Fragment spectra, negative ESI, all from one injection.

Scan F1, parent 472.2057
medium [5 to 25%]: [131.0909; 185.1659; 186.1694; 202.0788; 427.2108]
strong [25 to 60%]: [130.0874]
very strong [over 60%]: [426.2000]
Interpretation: Best ion formula, uncertain: C26H31O8-. The selected precursor is its M+1 isotope peak.

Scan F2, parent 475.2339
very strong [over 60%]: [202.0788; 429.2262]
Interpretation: Composition C26H35O8-; not identified further.

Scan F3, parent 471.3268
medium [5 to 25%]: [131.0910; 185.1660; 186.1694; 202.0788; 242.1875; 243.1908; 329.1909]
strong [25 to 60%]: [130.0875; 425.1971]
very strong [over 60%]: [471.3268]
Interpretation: Ion C24H44N3O6-, likely [M-H]- of C24H45N3O6; structure open. The selected precursor is its M+1 isotope peak. Confidence 0.92.

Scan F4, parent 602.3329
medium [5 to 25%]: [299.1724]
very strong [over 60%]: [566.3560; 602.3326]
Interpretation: Best ion formula, uncertain: C28H49ClN5O7-. This scan alone may not settle the call. Confidence 0.72.
Peak assignments: 602.3326 C28H49ClN5O7- (precursor) | 566.3560 C28H48N5O7- | 299.1724 C13H23N4O4-
Possible structures for C28H49N5O7 [M+Cl]- (probability): Isariin C, CCCCCCC1CC(=O)NCC(=O)NC(C(C)C)C(=O)NC(CC(C)C)C(=O)NC(C)C(=O)NC(C)C(=O)O1 11% | not listed 89%

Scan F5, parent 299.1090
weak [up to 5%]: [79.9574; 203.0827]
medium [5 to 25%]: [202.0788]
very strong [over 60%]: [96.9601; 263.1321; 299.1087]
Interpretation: Best ion formula, uncertain: C12H24ClO4S-. Confidence 0.58.
Peak assignments: 299.1087 C12H24ClO4S- (precursor) | 263.1321 C12H23O4S- | 96.9601 HO4S-

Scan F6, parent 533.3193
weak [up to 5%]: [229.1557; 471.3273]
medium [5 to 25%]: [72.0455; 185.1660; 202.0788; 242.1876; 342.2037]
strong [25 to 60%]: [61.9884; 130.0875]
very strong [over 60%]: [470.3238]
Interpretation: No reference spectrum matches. Ranked ion formulas (unconfirmed): C24H45N4O9- 0.66. Assuming C24H45N4O9-: fragments: 342.2037 C16H28N3O5-, 242.1876 C12H24N3O2-, 229.1557 C11H21N2O3-, 185.1660 C10H21N2O-, 130.0875 C6H12NO2-, 72.0455 C3H6NO-.

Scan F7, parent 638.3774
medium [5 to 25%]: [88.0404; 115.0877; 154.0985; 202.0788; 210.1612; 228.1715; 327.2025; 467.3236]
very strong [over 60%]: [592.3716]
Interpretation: Best ion formula, uncertain: C31H52N5O9-. Likely class: Peptidomimetics. Confidence 0.82.
Peak assignments: 592.3716 C30H50N5O7- | 327.2025 C14H31O8- | 228.1715 C11H22N3O2- | 210.1612 C11H20N3O- | 154.0985 C7H12N3O- | 115.0877 C5H11N2O- | 88.0404 C3H6NO2-

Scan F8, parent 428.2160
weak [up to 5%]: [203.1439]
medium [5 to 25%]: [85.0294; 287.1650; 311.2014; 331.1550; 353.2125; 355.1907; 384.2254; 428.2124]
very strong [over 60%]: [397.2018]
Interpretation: Ion C25H31O6-, likely [M-H]- of C25H32O6; structure open. The selected precursor is its M+1 isotope peak. Confidence 0.90.

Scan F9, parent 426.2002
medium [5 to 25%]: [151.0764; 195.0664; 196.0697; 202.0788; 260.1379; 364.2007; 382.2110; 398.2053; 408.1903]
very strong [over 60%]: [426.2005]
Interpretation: Composition C25H29O6-; not identified further. The selected precursor is its M+1 isotope peak.

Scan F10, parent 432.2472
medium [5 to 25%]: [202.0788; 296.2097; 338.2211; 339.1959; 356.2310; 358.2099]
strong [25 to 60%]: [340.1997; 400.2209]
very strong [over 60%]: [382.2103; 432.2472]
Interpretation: Composition C25H35O6-; not identified further. The selected precursor is its M+1 isotope peak.

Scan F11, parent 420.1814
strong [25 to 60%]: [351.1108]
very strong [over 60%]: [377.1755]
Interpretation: Composition C25H26NO5-; not identified further. Another ion of the same compound would help confirm this. Confidence 0.95.
Peak assignments: 377.1755 C24H25O4- | 351.1108 C20H17NO5-•

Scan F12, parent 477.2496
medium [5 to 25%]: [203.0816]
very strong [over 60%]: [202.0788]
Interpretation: Composition C26H37O8-; not identified further. Another ion of the same compound would help confirm this. Confidence 0.98.

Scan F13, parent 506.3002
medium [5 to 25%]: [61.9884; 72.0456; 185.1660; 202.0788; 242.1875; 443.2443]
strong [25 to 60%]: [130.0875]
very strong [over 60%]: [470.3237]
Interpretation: Best ion formula, uncertain: C24H45ClN3O6-. Confidence 0.68.
Peak assignments: 470.3237 C24H44N3O6- | 443.2443 C23H38ClNO5-• | 242.1875 C12H24N3O2- | 185.1660 C10H21N2O- | 130.0875 C6H12NO2- | 72.0456 C3H6NO-

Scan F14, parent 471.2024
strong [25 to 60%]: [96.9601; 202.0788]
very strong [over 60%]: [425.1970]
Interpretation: Best ion formula, uncertain: C26H31O8-. Confidence 0.83.
Peak assignments: 425.1970 C25H29O6-

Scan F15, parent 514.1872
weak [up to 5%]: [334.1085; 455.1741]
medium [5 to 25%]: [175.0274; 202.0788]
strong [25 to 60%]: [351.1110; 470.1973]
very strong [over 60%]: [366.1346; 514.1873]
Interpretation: Ion C30H28NO7-, likely [M-H]- of C30H29NO7; structure open. Confidence 0.89.
Peak assignments: 514.1873 C30H28NO7- (precursor) | 470.1973 C29H28NO5- | 366.1346 C21H20NO5- | 351.1110 C20H17NO5-• | 334.1085 C20H16NO4-

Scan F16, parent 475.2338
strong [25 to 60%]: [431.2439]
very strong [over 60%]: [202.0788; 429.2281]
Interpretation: Composition C26H35O8-; not identified further. Confidence 0.99.
Peak assignments: 431.2439 C25H35O6- | 429.2281 C25H33O6-

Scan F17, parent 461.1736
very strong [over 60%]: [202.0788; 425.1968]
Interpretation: Ion C25H30ClO6-, likely [M-H]- of C25H31ClO6; structure open. Confidence 0.85.
Peak assignments: 425.1968 C25H29O6-

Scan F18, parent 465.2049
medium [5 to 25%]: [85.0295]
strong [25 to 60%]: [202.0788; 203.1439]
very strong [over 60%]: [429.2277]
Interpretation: Ion C25H34ClO6-, likely [M+Cl]- of C25H34O6; structure open. Confidence 0.73.
Peak assignments: 429.2277 C25H33O6- | 203.1439 C14H19O- | 85.0295 C4H5O2-

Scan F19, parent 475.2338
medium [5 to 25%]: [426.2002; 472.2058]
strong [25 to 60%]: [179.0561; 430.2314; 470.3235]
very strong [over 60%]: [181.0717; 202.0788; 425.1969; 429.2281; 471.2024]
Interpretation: Best ion formula, uncertain: C26H35O8-. Confidence 0.81.
Peak assignments: 429.2281 C25H33O6- | 425.1969 C25H29O6- | 181.0717 C6H13O6- | 179.0561 C6H11O6-

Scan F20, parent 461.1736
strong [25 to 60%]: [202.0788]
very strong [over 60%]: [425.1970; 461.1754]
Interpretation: Ion C25H30ClO6-, likely [M-H]- of C25H31ClO6; structure open. Confidence 0.85.
Peak assignments: 461.1754 C25H30ClO6- (precursor) | 425.1970 C25H29O6-

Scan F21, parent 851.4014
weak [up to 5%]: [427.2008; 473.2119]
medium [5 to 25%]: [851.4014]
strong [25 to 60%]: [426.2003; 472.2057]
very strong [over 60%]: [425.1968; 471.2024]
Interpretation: Best ion formula, uncertain: C50H59O12-. This scan alone may not settle the call. Confidence 0.84.
Peak assignments: 851.4014 C50H59O12- (precursor) | 471.2024 C26H31O8- | 425.1968 C25H29O6-

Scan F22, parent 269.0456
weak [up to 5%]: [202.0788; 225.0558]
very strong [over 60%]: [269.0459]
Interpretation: Ion C15H9O5-, likely [M-H]- of C15H10O5; structure open. Confidence 0.96.
Peak assignments: 269.0459 C15H9O5- (precursor) | 225.0558 C14H9O3-
Possible structures for C15H10O5 [M-H]- (probability): Rheinanthrone, O=C(O)c1cc(O)c2c(c1)Cc1cccc(O)c1C2=O 15% | not listed 85%

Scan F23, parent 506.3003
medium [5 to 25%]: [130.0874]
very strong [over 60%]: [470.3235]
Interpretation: Best ion formula, uncertain: C24H45ClN3O6-. Confidence 0.68.
Peak assignments: 470.3235 C24H44N3O6- | 130.0874 C6H12NO2-

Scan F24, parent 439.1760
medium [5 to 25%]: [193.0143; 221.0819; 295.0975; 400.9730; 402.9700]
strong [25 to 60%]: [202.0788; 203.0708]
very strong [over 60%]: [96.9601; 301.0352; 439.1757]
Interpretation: Ion C25H27O7-, likely [M-H]- of C25H28O7; structure open. Confidence 0.81.
Peak assignments: 439.1757 C25H27O7- (precursor) | 301.0352 C15H9O7- | 295.0975 C18H15O4- | 221.0819 C12H13O4- | 203.0708 C12H11O3- | 193.0143 C9H5O5-

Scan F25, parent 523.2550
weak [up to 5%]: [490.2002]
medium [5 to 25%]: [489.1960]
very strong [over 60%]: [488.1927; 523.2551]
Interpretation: Composition C27H39O10-; not identified further. This scan alone may not settle the call. Much of the strong signal is not assigned to this ion.

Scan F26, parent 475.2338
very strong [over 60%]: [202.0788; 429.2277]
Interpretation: Composition C26H35O8-; not identified further. Confidence 0.99.
Peak assignments: 429.2277 C25H33O6-

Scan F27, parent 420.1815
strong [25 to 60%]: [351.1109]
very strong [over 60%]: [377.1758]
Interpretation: Composition C25H26NO5-; not identified further. Another ion of the same compound would help confirm this. Confidence 0.97.
Peak assignments: 377.1758 C24H25O4- | 351.1109 C20H17NO5-•

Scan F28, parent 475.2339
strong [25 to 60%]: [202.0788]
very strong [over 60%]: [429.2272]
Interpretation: Composition C26H35O8-; not identified further. Confidence 0.99.
Peak assignments: 429.2272 C25H33O6-

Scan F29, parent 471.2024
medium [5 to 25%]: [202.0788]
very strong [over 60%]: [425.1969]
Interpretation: Composition C26H31O8-; not identified further. Confidence 1.00.
Peak assignments: 425.1969 C25H29O6-

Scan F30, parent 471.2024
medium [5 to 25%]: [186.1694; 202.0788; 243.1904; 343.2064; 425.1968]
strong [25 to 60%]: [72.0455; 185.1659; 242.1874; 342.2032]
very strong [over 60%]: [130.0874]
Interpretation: Best ion formula, uncertain: C26H31O8-. This scan alone may not settle the call.
